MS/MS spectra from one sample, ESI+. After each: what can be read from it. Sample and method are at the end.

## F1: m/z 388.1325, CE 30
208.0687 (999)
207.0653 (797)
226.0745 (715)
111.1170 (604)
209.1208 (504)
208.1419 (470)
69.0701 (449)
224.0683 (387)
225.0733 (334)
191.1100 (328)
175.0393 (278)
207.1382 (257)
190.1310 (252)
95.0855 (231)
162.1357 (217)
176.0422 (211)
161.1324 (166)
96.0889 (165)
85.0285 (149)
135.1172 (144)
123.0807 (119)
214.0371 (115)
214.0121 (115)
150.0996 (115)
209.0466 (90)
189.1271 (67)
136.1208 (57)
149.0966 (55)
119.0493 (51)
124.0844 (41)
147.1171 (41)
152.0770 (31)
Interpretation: Ion formula C17H23O10+; adduct and structure open. The selected precursor is its M+1 isotope peak. Retention 175 s.

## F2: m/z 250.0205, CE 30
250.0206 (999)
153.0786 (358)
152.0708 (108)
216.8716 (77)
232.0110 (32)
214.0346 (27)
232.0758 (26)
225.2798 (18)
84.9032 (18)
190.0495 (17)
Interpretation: Formula candidates: C8H12NO4S2+, score 0.32. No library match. Retention 220 s.

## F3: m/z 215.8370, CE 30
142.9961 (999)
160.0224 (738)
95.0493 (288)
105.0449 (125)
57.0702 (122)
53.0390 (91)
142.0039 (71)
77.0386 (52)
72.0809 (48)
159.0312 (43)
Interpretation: No confident formula. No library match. Retention 292 s.

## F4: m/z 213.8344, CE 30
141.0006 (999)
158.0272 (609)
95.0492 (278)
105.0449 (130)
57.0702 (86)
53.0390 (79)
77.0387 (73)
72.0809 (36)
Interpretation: No confident formula. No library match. Retention 299 s.

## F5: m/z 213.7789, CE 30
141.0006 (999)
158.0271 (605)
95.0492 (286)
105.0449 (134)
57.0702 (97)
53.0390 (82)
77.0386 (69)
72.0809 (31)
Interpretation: No confident formula. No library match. The spectrum may be mixed. Retention 289 s.

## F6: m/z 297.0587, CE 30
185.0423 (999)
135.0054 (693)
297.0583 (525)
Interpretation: C11H14NaO8+; most likely C11H14O8 as [M+Na]+. No structure assigned. (p = 0.80). Retention 152 s.
Chance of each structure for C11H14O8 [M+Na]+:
0.46 Erigeroside, O=c1ccocc1OC1OC(CO)C(O)C(O)C1O
0.03 O=C(OC1OC(CO)C(O)C(O)C1O)c1ccco1 (in silico)
0.51 other
Peak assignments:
135.0054 C5H4NaO3+
185.0423 C6H10NaO5+
297.0583 C11H14NaO8+ (precursor)

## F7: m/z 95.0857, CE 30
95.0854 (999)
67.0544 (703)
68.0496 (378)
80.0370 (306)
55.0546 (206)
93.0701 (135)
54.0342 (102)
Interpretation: Ion formula C7H11+; adduct and structure open. The spectrum may be mixed. Retention 180 s.

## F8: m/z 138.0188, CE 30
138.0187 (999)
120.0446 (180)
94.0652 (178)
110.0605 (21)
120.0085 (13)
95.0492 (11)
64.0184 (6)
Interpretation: No confident formula. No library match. Retention 219 s.

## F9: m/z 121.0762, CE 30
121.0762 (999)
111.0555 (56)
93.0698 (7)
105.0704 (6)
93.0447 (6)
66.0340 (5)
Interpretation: Mass differences fit C2H4 to 93.0447. Low-mass fragments fit 93.0698 C7H9+, 93.0447 C5H5N2+, 66.0340 C4H4N+. No confident formula. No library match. Retention 171 s.

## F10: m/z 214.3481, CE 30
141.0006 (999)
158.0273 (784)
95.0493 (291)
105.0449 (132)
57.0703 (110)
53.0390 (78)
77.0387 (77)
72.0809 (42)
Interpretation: No confident formula. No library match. Retention 185 s.

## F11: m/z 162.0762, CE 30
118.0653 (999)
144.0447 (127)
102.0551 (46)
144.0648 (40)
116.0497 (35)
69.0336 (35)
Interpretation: Ion formula probably C6H12NO4+. Much of the strong signal is not assigned to this ion. The spectrum may be mixed. Retention 208 s.

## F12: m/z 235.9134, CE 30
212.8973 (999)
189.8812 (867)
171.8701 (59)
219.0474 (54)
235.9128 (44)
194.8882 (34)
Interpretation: Reads as inorganic or metal-containing ion. (p = 0.80). Retention 97 s.

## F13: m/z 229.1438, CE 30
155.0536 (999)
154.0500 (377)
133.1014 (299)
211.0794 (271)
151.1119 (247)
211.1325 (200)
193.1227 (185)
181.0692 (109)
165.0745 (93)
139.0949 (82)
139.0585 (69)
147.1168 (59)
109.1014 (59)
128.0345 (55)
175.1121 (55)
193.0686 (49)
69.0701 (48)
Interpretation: Ion formula probably C12H21O4+. Retention 220 s.

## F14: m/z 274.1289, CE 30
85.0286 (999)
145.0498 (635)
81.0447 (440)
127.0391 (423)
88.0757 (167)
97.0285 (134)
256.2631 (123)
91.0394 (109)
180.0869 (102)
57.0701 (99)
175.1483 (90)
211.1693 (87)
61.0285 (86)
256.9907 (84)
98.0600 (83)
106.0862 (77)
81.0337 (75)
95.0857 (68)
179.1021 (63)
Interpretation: [M+NH4]+ of C12H16O6; a weak lead is phenylglucoside, OCC1OC(Oc2ccccc2)C(O)C(O)C1O or something close to it. (p = 0.51). Retention 134 s.
Chance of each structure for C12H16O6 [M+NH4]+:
0.51 phenylglucoside, OCC1OC(Oc2ccccc2)C(O)C(O)C1O
0.04 2-[(1R)-1,2-dihydroxyethyl]-5-phenoxyoxolane-3,4-diol, OCC(O)C1OC(Oc2ccccc2)C(O)C1O
0.45 other
Peak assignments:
57.0701 C4H9+
61.0285 C2H5O2+
81.0337 C5H5O+
85.0286 C4H5O2+
91.0394 C3H7O3+
95.0857 C7H11+
97.0285 C5H5O2+
127.0391 C6H7O3+
145.0498 C6H9O4+
180.0869 C6H14NO5+ (loss of C6H6O)

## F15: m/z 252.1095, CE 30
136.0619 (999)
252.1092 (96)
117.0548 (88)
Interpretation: Tentatively Deoxyadenosine, Nc1ncnc2c1ncn2C1CC(O)C(CO)O1 (C10H13N5O3, [M+H]+). (p = 0.56). Retention 222 s.
Chance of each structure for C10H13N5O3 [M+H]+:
0.56 Deoxyadenosine, Nc1ncnc2c1ncn2C1CC(O)C(CO)O1
0.05 5'-deoxyadenosine, CC1OC(n2cnc3c(N)ncnc32)C(O)C1O
0.39 other
Peak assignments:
117.0548 C5H9O3+
136.0619 C5H6N5+
252.1092 C10H14N5O3+ (precursor)

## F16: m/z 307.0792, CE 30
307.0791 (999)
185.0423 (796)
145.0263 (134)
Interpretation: Ion formula probably C13H16NaO7+. (p = 0.66). Retention 127 s.
Chance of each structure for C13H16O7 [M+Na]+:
0.13 Benzoyl-beta-D-glucoside, O=C(OC1OC(CO)C(O)C(O)C1O)c1ccccc1
0.06 Helicin, O=Cc1ccccc1OC1OC(CO)C(O)C(O)C1O
0.81 other
Peak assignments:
145.0263 C7H6NaO2+
185.0423 C6H10NaO5+
307.0791 C13H16NaO7+ (precursor)

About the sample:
Source: Arabidopsis thaliana
Acquired on: Thermo Q Exactive HF hybrid Orbitrap
Material: plant tissue
Method: HILIC amide, positive mode
Dataset: Arabidopsis Nit1 knockout metabolomics
Repository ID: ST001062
